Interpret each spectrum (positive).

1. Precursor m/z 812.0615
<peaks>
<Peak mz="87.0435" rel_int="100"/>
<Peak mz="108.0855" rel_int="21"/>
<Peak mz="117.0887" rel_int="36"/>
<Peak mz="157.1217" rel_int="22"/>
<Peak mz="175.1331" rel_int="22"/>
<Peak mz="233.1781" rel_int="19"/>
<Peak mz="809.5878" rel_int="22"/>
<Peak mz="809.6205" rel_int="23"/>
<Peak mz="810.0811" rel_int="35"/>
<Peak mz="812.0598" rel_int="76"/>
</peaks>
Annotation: Small ions: 87.0435 C4H7O2+. Formula: undetermined. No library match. It comes off at 9.0 min.

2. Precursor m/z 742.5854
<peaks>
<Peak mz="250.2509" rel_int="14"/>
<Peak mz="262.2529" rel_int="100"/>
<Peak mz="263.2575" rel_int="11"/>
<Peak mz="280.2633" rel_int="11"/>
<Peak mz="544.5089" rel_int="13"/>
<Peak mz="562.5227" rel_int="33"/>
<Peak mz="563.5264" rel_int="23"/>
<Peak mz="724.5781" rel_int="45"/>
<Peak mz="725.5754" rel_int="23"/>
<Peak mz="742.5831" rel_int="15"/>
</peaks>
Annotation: Ion C42H80NO9+, likely [M+H]+ of C42H79NO9; structure open. This scan alone may not settle the call. It comes off at 9.0 min.
Peak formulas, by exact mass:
- 262.2529 = C18H32N+
- 280.2633 = C18H34NO+
- 544.5089 = C36H66NO2+
- 725.5754 = C42H79NO8+•

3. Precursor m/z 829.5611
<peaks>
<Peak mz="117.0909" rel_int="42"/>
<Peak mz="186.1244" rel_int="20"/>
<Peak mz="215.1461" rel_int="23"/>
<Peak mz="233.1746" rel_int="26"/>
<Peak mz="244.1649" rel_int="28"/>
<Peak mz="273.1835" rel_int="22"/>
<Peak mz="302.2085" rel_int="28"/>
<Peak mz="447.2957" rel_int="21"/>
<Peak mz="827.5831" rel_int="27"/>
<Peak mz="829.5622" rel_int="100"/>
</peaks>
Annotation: Formula: undetermined. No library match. It comes off at 9.0 min.

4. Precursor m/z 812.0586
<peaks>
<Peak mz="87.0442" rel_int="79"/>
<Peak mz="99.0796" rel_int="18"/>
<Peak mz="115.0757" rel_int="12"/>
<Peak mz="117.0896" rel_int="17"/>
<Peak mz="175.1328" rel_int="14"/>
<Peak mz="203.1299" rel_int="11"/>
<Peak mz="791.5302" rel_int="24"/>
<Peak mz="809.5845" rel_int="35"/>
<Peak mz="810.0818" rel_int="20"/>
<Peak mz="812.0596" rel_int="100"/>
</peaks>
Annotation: Small ions: 115.0757 C6H11O2+, 87.0442 C4H7O2+. Formula: undetermined. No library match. It comes off at 9.0 min.

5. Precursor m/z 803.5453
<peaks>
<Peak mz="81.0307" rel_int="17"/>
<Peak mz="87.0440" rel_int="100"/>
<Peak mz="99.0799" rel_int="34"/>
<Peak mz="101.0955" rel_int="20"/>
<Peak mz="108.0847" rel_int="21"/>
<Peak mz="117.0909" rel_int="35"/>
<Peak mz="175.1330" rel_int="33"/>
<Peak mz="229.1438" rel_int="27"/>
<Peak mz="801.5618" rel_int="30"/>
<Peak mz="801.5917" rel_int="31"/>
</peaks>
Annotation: Tentative composition C48H76NaO8+. This scan alone may not settle the call. It comes off at 9.1 min.
Peak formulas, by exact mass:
- 81.0307 = C3H6NaO+
- 87.0440 = C4H7O2+
- 99.0799 = C6H11O+
- 101.0955 = C6H13O+
- 117.0909 = C6H13O2+
- 175.1330 = C9H19O3+
- 229.1438 = C12H21O4+

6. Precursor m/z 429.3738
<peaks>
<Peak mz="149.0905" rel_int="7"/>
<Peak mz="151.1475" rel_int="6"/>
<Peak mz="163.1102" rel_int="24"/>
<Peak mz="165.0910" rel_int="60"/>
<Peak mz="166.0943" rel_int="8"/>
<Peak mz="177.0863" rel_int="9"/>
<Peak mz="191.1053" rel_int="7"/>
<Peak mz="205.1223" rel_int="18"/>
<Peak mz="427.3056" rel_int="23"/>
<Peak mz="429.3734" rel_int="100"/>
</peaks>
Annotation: Ion formula C29H49O2+; adduct and structure open. This scan alone may not settle the call. It comes off at 9.1 min.
Peak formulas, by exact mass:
- 151.1475 = C11H19+
- 165.0910 = C10H13O2+
- 191.1053 = C12H15O2+
- 205.1223 = C13H17O2+
- 429.3734 = C29H49O2+ (precursor)

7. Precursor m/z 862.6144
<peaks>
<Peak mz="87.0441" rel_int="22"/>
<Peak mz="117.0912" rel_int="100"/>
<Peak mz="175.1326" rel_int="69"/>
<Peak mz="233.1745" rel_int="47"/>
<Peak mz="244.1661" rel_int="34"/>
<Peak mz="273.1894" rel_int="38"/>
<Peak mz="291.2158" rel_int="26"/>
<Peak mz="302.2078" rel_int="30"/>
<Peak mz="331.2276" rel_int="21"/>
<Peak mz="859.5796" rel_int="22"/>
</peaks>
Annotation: Small ions: 117.0912 C6H13O2+, 87.0441 C4H7O2+. Formula: undetermined. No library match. It comes off at 9.1 min.

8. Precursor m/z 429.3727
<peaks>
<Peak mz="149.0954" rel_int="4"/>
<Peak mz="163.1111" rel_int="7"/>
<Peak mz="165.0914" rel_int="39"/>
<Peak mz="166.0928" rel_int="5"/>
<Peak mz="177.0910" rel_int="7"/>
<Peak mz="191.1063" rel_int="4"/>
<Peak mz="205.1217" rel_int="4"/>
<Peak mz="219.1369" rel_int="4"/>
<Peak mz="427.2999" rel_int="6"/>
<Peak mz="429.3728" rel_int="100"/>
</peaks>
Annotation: Ion C29H49O2+, likely [M+H]+ of C29H48O2; structure open. Class: Prenol lipids. It comes off at 9.1 min.
Peak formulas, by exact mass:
- 149.0954 = C10H13O+
- 163.1111 = C11H15O+
- 165.0914 = C10H13O2+
- 177.0910 = C11H13O2+
- 191.1063 = C12H15O2+
- 205.1217 = C13H17O2+
- 219.1369 = C14H19O2+
- 429.3728 = C29H49O2+ (precursor)
Possible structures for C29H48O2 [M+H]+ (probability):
- Cc1c(C)c2c(c(C)c1O)CCC(C)(C=CCC(C)CCCC(C)CCCC(C)C)O2 (0.25)
- Cc1c(C)c2c(c(C)c1O)CCC(C)(CCCC(C)CCCC(C)CCC1CC1C)O2 (0.04)
- C=C(C)C(CCC(C)CCCC(C)C)CCC1(C)CCc2c(C)c(O)c(C)c(C)c2O1 (0.03)
- none of these (0.68)

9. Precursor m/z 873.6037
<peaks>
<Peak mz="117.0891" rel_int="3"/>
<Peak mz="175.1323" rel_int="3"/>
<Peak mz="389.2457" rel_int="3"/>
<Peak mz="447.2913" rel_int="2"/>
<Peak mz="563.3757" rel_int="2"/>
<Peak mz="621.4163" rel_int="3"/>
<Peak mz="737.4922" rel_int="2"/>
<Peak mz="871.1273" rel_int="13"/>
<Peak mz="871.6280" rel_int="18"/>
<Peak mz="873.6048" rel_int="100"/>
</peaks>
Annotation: Formula: undetermined. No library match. It comes off at 9.1 min.

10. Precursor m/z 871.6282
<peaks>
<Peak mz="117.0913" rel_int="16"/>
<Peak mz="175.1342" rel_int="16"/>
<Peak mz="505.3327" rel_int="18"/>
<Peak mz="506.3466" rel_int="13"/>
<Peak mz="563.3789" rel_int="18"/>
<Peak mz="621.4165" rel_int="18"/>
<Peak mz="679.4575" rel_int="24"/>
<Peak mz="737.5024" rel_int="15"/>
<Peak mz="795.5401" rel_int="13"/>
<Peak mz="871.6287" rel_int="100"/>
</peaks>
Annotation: Small ions: 117.0913 C6H13O2+. Formula: undetermined. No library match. It comes off at 9.1 min.

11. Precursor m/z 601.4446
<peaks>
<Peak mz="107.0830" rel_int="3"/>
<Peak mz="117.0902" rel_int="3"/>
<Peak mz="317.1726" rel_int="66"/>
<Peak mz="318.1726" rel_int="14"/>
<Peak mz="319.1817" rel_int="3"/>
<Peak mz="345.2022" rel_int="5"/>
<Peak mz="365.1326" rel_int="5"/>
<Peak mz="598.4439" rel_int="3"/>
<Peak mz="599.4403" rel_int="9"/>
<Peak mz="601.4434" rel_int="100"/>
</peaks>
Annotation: Tentative composition C37H61O6+. This scan alone may not settle the call. It comes off at 9.1 min.
Peak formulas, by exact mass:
- 317.1726 = C19H25O4+
- 601.4434 = C37H61O6+ (precursor)

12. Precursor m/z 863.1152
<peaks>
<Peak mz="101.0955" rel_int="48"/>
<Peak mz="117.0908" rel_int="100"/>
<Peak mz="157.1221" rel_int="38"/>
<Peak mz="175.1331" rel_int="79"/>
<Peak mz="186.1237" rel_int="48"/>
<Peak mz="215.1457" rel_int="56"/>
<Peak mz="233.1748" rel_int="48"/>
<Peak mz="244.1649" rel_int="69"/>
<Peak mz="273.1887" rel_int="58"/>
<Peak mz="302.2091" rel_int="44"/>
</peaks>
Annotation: Formula: undetermined. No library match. It comes off at 9.1 min.

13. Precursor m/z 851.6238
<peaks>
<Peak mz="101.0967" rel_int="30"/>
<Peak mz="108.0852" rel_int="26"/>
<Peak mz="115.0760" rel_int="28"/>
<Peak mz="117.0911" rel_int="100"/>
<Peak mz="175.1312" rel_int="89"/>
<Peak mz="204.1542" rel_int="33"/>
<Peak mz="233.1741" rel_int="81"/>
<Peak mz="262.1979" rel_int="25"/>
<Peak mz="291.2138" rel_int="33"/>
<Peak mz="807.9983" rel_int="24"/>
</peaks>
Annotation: Small ions: 117.0911 C6H13O2+, 115.0760 C6H11O2+, 101.0967 C6H13O+. Formula: undetermined. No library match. It comes off at 9.1 min.

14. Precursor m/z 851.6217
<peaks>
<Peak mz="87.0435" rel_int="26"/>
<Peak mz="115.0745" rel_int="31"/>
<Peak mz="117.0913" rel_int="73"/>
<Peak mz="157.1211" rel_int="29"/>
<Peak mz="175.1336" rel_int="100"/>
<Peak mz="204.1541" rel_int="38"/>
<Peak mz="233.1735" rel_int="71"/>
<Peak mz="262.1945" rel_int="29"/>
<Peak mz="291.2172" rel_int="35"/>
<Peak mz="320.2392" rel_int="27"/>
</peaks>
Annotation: Small ions: 117.0913 C6H13O2+, 87.0435 C4H7O2+. Formula: undetermined. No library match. It comes off at 9.1 min.

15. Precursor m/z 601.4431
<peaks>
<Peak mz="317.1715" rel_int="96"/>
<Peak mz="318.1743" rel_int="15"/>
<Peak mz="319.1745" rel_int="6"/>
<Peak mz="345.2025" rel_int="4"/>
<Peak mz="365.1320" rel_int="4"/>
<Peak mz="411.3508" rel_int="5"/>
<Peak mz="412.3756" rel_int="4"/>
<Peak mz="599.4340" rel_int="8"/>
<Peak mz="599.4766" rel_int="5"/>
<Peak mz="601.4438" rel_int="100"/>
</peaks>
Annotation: Tentative composition C37H61O6+. This scan alone may not settle the call. Much of the strong signal is not assigned to this ion. It comes off at 9.1 min.

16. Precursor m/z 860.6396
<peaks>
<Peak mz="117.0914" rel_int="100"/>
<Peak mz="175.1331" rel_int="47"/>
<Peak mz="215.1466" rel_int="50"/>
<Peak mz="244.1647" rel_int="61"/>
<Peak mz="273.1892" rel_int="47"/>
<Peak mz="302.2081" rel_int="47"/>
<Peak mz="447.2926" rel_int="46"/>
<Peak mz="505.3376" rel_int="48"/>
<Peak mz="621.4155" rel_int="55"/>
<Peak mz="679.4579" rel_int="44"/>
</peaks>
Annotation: Small ions: 117.0914 C6H13O2+. Formula: undetermined. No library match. It comes off at 9.1 min.

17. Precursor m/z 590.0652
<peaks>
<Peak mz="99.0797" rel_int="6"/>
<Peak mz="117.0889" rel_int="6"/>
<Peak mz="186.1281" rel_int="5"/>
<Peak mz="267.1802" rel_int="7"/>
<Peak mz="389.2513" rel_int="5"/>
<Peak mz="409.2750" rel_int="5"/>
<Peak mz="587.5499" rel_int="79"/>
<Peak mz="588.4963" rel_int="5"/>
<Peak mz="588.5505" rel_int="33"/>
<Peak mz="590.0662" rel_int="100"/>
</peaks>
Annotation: Reads as inorganic or metal-containing ion. This scan alone may not settle the call. It comes off at 9.1 min.

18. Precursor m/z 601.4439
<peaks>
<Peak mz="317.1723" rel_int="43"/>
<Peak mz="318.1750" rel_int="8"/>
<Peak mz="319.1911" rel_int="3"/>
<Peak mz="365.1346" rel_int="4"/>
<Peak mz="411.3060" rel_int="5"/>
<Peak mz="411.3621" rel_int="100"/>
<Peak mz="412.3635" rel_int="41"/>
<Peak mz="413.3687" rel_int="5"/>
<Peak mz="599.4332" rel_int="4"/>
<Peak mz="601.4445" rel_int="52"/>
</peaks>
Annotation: Tentative composition C37H61O6+. This scan alone may not settle the call. It comes off at 9.1 min.
Peak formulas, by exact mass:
- 411.3621 = C29H47O+
- 601.4445 = C37H61O6+ (precursor)

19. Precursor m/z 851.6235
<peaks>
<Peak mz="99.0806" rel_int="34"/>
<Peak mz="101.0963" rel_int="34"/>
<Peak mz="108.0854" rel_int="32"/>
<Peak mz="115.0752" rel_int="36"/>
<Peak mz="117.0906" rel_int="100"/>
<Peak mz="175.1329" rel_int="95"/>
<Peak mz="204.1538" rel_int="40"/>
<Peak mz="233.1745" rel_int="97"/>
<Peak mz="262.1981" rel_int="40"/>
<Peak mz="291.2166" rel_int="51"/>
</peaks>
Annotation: Small ions: 101.0963 C6H13O+, 99.0806 C6H11O+. Formula: undetermined. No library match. It comes off at 9.2 min.

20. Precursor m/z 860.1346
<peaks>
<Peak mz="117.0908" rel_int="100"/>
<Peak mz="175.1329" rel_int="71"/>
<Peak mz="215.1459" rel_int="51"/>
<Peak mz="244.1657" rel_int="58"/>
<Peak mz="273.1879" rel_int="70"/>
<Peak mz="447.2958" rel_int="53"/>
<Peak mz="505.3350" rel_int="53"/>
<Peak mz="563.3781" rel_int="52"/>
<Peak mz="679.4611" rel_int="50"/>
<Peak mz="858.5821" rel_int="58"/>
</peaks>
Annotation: Formula: undetermined. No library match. It comes off at 9.2 min.

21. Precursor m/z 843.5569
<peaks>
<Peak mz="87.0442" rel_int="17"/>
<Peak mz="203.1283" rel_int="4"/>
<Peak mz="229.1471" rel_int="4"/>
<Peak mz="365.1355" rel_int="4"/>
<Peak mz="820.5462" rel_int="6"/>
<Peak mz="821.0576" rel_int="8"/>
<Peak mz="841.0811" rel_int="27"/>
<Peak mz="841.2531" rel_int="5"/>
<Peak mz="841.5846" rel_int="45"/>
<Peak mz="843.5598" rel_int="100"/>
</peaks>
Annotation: Small ions: 87.0442 C4H7O2+. Formula: undetermined. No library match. It comes off at 9.2 min.

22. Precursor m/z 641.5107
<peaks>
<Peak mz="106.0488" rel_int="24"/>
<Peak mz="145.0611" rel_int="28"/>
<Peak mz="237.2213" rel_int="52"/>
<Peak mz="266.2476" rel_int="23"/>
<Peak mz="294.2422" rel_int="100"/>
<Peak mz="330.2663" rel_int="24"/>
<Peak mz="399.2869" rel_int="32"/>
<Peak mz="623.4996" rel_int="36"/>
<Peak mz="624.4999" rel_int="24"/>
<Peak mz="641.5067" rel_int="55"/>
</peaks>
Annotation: Ion C36H69N2O7+, likely [M+H]+ of C36H68N2O7; structure open. Class: Carboxylic acids and derivatives. It comes off at 9.2 min.
Peak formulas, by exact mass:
- 106.0488 = C3H8NO3+
- 145.0611 = C5H9N2O3+
- 237.2213 = C16H29O+
- 266.2476 = C17H32NO+
- 294.2422 = C18H32NO2+
- 330.2663 = C21H34N2O+•
- 399.2869 = C21H39N2O5+
- 623.4996 = C36H67N2O6+ (H2O lost)
- 641.5067 = C36H69N2O7+ (precursor)
Possible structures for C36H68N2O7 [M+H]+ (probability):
- Topostin D (D640), CCCCCCCCCCCCCC(CC(=O)NCC(=O)NC(CO)C(=O)O)OC(=O)CCCCCCCCCCCC(C)C (0.14)
- CC(C)CCCCCCCCCCCC(=O)OC(CCCCCCCCCCC(C)C)CC(=O)NCC(=O)NC(CO)C(=O)O (0.14)
- NAGlySer 15:0/16:0, CCCCCCCCCCCCCCC(=O)OC(CCCCCCCC)CCCCCCC(=O)NCC(=O)NC(CO)C(=O)O (0.04)
- none of these (0.68)

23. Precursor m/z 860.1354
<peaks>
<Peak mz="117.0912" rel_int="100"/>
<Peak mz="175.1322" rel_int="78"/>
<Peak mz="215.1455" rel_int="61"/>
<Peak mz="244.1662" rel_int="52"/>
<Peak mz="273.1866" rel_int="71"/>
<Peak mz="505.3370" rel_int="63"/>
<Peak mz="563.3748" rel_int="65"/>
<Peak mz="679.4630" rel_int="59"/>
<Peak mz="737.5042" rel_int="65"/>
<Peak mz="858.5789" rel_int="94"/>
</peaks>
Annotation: Small ions: 117.0912 C6H13O2+. Formula: undetermined. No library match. It comes off at 9.2 min.

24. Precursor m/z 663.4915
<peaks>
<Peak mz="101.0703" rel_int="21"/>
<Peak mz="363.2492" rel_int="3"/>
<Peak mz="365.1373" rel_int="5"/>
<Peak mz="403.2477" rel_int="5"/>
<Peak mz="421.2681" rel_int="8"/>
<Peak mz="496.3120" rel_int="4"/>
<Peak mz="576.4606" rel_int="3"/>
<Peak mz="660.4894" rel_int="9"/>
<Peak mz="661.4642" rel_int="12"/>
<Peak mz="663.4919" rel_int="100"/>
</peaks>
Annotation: Tentative composition C36H68N2NaO7+. This scan alone may not settle the call. It comes off at 9.2 min.
Peak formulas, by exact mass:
- 101.0703 = C4H9N2O+
- 421.2681 = C21H38N2NaO5+
- 663.4919 = C36H68N2NaO7+ (precursor)
Possible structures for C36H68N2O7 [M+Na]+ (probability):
- CC(C)CCCCCCCCCCCC(=O)OC(CCCCCCCCCCC(C)C)CC(=O)NCC(=O)NC(CO)C(=O)O (0.28)
- Topostin D (D640), CCCCCCCCCCCCCC(CC(=O)NCC(=O)NC(CO)C(=O)O)OC(=O)CCCCCCCCCCCC(C)C (0.10)
- NAGlySer 15:0/16:0, CCCCCCCCCCCCCCC(=O)OC(CCCCCCCC)CCCCCCC(=O)NCC(=O)NC(CO)C(=O)O (0.03)
- none of these (0.59)

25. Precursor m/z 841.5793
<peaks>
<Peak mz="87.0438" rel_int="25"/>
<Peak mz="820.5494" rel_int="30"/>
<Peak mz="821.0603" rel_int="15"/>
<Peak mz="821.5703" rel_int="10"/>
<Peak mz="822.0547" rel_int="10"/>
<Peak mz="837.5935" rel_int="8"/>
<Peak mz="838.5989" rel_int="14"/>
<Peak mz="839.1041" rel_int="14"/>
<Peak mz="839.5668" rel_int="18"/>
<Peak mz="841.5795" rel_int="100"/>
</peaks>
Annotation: Mass differences fit HF to 821.5703. Small ions: 87.0438 C4H7O2+. Formula: undetermined. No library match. It comes off at 9.2 min.

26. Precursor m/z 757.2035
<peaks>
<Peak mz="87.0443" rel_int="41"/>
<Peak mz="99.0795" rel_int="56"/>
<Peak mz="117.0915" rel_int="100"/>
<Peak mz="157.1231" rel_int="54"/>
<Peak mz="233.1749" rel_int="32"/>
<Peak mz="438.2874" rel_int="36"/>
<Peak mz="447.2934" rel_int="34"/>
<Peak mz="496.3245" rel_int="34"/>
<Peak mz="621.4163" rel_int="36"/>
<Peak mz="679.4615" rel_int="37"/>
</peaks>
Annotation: Small ions: 117.0915 C6H13O2+, 87.0443 C4H7O2+. Formula: undetermined. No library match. It comes off at 9.2 min.

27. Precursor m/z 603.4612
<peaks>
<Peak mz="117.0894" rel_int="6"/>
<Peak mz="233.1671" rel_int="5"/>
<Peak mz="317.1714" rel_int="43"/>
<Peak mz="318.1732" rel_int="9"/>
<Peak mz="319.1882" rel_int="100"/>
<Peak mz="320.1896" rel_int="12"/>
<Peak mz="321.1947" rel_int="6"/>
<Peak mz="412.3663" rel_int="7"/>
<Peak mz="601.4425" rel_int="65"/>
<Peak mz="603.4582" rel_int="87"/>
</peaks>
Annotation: Tentative composition C35H64NaO6+. It comes off at 9.2 min.
Peak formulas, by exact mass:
- 317.1714 = C17H26NaO4+
- 603.4582 = C35H64NaO6+ (precursor)
Possible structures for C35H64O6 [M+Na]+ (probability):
- Longifolicin, CCCCCCCCCCCCCCC(O)C1CCC(C(O)CCC(O)CCCCCCCC2=CC(C)OC2=O)O1 (0.04)
- Corossoline, CCCCCCCCCCCCC(O)C1CCC(C(O)CCCCC(O)CCCCCCCC2=CC(C)OC2=O)O1 (0.03)
- 4-deoxyannoreticuin, CCCCCCCCCCCCC(O)C1CCC(C(O)CCCCCC(O)CCCCCCC2=CC(C)OC2=O)O1 (0.03)
- none of these (0.90)

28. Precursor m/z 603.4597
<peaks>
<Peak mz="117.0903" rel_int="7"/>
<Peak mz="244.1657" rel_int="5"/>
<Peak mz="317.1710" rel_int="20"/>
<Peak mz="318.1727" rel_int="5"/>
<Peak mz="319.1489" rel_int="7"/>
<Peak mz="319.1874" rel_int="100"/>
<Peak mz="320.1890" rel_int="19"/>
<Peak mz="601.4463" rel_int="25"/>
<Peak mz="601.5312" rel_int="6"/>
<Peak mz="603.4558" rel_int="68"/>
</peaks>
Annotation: Tentative composition C35H64NaO6+. It comes off at 9.3 min.
Peak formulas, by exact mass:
- 117.0903 = C6H13O2+
- 317.1710 = C17H26NaO4+
- 319.1874 = C17H28NaO4+
- 603.4558 = C35H64NaO6+ (precursor)
Possible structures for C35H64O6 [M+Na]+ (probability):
- Longifolicin, CCCCCCCCCCCCCCC(O)C1CCC(C(O)CCC(O)CCCCCCCC2=CC(C)OC2=O)O1 (0.04)
- Corossoline, CCCCCCCCCCCCC(O)C1CCC(C(O)CCCCC(O)CCCCCCCC2=CC(C)OC2=O)O1 (0.03)
- 4-deoxyannoreticuin, CCCCCCCCCCCCC(O)C1CCC(C(O)CCCCCC(O)CCCCCCC2=CC(C)OC2=O)O1 (0.03)
- none of these (0.90)

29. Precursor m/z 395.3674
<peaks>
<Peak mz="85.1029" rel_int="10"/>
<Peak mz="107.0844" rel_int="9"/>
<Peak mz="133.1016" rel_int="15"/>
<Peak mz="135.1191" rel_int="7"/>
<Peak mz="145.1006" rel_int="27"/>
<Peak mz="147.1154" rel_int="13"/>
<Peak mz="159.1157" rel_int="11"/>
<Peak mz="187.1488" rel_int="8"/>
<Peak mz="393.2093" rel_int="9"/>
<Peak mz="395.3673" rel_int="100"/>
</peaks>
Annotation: Tentative composition C29H47+. It comes off at 9.3 min.

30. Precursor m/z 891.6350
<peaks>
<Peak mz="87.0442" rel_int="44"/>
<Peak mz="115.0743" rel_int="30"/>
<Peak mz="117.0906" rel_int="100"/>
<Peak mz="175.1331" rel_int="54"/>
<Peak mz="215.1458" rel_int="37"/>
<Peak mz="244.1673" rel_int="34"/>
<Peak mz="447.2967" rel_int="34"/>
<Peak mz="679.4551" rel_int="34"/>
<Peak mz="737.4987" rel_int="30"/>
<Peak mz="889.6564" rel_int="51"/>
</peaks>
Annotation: Small ions: 87.0442 C4H7O2+. Formula: undetermined. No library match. It comes off at 9.3 min.

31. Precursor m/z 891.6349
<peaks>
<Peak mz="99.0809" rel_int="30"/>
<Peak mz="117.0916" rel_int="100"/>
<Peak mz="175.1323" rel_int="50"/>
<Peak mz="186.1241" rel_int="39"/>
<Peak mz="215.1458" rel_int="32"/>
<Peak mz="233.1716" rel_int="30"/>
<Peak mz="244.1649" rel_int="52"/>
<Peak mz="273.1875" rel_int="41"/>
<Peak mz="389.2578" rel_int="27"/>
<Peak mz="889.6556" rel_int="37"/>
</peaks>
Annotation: Small ions: 117.0916 C6H13O2+, 99.0809 C6H11O+. Formula: undetermined. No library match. It comes off at 9.3 min.

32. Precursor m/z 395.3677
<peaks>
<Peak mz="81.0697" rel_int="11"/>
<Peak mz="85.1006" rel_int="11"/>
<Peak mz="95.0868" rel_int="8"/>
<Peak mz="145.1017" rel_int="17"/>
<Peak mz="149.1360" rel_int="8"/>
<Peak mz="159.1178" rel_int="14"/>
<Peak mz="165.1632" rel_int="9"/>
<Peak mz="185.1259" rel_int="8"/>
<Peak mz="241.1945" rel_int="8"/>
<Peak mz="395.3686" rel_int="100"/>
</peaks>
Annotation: Tentative composition C29H47+. It comes off at 9.3 min.

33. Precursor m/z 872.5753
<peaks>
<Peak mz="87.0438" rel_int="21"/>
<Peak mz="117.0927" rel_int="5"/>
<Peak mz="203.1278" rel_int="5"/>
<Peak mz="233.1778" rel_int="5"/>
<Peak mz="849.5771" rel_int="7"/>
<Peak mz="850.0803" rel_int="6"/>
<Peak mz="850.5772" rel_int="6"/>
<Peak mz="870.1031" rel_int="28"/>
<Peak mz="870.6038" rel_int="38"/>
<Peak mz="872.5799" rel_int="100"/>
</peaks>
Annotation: Small ions: 87.0438 C4H7O2+. Formula: undetermined. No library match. It comes off at 9.3 min.

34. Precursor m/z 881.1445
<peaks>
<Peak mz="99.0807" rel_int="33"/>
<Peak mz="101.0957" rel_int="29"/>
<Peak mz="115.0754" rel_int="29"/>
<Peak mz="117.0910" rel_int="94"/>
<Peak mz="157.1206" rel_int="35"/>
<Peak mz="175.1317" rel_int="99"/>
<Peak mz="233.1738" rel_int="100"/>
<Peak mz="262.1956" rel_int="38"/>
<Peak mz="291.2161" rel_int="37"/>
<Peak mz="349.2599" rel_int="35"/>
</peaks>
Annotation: Small ions: 117.0910 C6H13O2+, 115.0754 C6H11O2+, 99.0807 C6H11O+. Formula: undetermined. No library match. It comes off at 9.3 min.

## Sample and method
Source: Homo sapiens
Acquired on: maXis
Study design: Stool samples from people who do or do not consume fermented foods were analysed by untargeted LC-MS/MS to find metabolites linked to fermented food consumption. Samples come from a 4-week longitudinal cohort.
Material: feces
Title: Danone fermentation study
